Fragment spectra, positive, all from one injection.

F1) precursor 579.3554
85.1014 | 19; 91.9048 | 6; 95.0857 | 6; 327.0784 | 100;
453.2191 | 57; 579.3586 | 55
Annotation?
Low-mass fragments fit 95.0857 C7H11+, 85.1014 C6H13+. Formula: undetermined. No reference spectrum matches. It comes off at 10.9 min.

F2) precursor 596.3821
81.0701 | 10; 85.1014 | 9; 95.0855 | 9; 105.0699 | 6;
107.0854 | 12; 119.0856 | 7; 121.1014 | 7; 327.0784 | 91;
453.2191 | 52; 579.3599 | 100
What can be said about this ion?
Low-mass fragments fit 119.0856 C9H11+, 107.0854 C8H11+, 105.0699 C8H9+, 95.0855 C7H11+, 85.1014 C6H13+, 81.0701 C6H9+. Formula: undetermined. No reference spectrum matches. It comes off at 10.9 min.

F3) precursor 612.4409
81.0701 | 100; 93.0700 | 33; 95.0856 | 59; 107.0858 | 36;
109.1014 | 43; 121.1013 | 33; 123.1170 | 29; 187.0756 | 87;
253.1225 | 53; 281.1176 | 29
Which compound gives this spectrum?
Low-mass fragments fit 123.1170 C9H15+, 109.1014 C8H13+, 107.0858 C8H11+, 95.0856 C7H11+, 93.0700 C7H9+, 81.0701 C6H9+. Ranked ion formulas (unconfirmed): C41H58NO3+ (score 0.24, explains 96%). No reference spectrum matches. It comes off at 10.9 min.

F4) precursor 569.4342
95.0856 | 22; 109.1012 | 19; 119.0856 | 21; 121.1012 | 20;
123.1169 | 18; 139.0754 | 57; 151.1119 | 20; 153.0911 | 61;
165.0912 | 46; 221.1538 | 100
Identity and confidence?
Low-mass fragments fit 151.1119 C10H15O+, 123.1169 C9H15+, 119.0856 C9H11+, 109.1012 C8H13+, 95.0856 C7H11+. Ranked ion formulas (unconfirmed): C40H57O2+ (score 0.39, explains 100%). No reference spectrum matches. It comes off at 11.0 min.

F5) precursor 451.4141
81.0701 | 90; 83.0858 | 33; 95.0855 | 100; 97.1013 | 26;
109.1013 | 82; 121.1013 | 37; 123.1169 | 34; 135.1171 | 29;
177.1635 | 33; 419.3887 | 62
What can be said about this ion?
Tentatively the lipid MG 26:1 (C29H56O4, [M+H-H2O]+). It comes off at 11.0 min.
Peaks:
- 81.0701 = C6H9+
- 83.0858 = C6H11+
- 95.0855 = C7H11+
- 97.1013 = C7H13+
- 109.1013 = C8H13+
- 123.1169 = C9H15+
- 135.1171 = C10H15+
- 177.1635 = C13H21+
- 419.3887 = C28H51O2+

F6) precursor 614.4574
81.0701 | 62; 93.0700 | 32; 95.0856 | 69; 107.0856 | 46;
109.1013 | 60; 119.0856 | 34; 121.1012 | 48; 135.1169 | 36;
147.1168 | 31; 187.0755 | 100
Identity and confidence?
Ranked ion formulas (unconfirmed): C41H60NO3+ (score 0.63, explains 100%). Assuming C41H60NO3+: assigned ions: 187.0755 C12H11O2+, 147.1168 C11H15+, 135.1169 C10H15+, 119.0856 C9H11+, 109.1013 C8H13+, 107.0856 C8H11+, 95.0856 C7H11+, 93.0700 C7H9+, 81.0701 C6H9+. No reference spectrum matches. It comes off at 11.0 min.

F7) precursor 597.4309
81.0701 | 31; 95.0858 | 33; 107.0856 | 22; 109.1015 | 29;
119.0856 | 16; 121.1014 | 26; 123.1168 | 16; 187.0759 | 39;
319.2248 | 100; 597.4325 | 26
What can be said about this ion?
Low-mass fragments fit 123.1168 C9H15+, 119.0856 C9H11+, 109.1015 C8H13+, 107.0856 C8H11+, 95.0858 C7H11+, 81.0701 C6H9+. Formula: undetermined. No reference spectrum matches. It comes off at 11.0 min.

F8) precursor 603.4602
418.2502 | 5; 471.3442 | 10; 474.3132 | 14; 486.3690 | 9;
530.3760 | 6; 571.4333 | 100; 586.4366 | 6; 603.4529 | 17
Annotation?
Neutral losses: CH4O to 571.4333. Ranked ion formulas (unconfirmed): C35H64NaO6+ (score 0.11, explains 58%). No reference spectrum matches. It comes off at 11.1 min.

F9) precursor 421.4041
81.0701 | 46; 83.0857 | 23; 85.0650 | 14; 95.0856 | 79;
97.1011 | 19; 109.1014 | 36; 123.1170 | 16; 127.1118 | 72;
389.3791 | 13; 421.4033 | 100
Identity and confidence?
Ion formula probably C28H53O2+. It comes off at 11.1 min.
Peaks:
- 81.0701 = C6H9+
- 83.0857 = C6H11+
- 85.0650 = C5H9O+
- 95.0856 = C7H11+
- 97.1011 = C7H13+
- 109.1014 = C8H13+
- 123.1170 = C9H15+
- 127.1118 = C8H15O+
- 389.3791 = C27H49O+
- 421.4033 = precursor

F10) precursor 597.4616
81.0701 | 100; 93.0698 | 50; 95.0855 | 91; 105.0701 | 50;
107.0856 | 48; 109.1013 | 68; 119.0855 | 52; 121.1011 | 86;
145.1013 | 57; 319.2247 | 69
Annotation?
Low-mass fragments fit 145.1013 C11H13+, 119.0855 C9H11+, 109.1013 C8H13+, 107.0856 C8H11+, 105.0701 C8H9+, 95.0855 C7H11+, 93.0698 C7H9+, 81.0701 C6H9+. Formula: undetermined. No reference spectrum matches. It comes off at 11.1 min.

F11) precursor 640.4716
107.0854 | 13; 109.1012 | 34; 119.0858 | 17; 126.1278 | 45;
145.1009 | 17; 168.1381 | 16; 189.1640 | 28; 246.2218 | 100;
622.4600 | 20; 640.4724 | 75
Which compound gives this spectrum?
Neutral losses: H2O to 622.4600. Ranked ion formulas (unconfirmed): C36H67NO6P+ (score 0.61, explains 100%); C43H62NO3+ (score 0.34, explains 100%). The first would be C36H66NO6P as [M+H]+. Assuming C36H67NO6P+: fragment formulas: 622.4600 C36H65NO5P+, 246.2218 C17H28N+, 189.1640 C14H21+, 168.1381 C10H18NO+, 145.1009 C11H13+, 126.1278 C8H16N+, 119.0858 C9H11+, 109.1012 C8H13+, 107.0854 C8H11+. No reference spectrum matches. It comes off at 11.2 min.

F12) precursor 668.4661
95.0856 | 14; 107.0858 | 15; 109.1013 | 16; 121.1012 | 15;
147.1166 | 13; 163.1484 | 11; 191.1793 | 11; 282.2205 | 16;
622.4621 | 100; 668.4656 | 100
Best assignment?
Neutral losses: CH2O2 to 622.4621. Ranked ion formulas (unconfirmed): C37H67NO7P+ (score 0.68, explains 100%); C36H66N3O6S+ (score 0.11, explains 100%). The first would be C37H66NO7P as [M+H]+. Assuming C37H67NO7P+: main product ions: 622.4621 C36H65NO5P+, 282.2205 C13H33NO3P+, 191.1793 C14H23+, 163.1484 C12H19+, 147.1166 C11H15+, 109.1013 C8H13+, 107.0858 C8H11+, 95.0856 C7H11+. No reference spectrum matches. It comes off at 11.2 min.

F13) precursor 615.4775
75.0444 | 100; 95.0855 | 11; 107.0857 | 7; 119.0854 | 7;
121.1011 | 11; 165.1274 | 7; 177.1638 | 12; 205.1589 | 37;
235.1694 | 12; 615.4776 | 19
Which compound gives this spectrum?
Ranked ion formulas (unconfirmed): C42H63O3+ (score 0.70, explains 100%). The first would be C42H62O3 as [M+H]+. Assuming C42H63O3+: peaks explained: 235.1694 C15H23O2+, 205.1589 C14H21O+, 177.1638 C13H21+, 165.1274 C11H17O+, 119.0854 C9H11+, 107.0857 C8H11+, 95.0855 C7H11+, 75.0444 C3H7O2+. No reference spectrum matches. It comes off at 11.3 min.

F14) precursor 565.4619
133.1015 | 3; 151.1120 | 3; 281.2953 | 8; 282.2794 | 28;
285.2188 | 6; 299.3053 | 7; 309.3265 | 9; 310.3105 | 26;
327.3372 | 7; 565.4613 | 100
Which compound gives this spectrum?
Low-mass fragments fit 151.1120 C10H15O+, 133.1015 C10H13+. Formula: undetermined. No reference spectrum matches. It comes off at 11.3 min.

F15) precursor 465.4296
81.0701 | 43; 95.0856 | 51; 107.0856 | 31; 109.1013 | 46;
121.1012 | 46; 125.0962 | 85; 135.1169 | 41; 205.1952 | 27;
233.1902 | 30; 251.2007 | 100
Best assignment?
Ranked ion formulas (unconfirmed): C30H57O3+ (score 0.75, explains 100%). Assuming C30H57O3+: fragments: 251.2007 C16H27O2+, 233.1902 C16H25O+, 205.1952 C15H25+, 135.1169 C10H15+, 125.0962 C8H13O+, 109.1013 C8H13+, 107.0856 C8H11+, 95.0856 C7H11+, 81.0701 C6H9+. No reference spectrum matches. It comes off at 11.3 min.

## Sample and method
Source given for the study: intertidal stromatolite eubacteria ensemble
Mass spectrometer: Q Exactive
Preparation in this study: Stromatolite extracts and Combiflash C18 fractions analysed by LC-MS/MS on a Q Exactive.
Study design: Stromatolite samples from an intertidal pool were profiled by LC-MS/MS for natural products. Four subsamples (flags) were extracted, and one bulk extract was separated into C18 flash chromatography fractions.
Setting: intertidal pool
Data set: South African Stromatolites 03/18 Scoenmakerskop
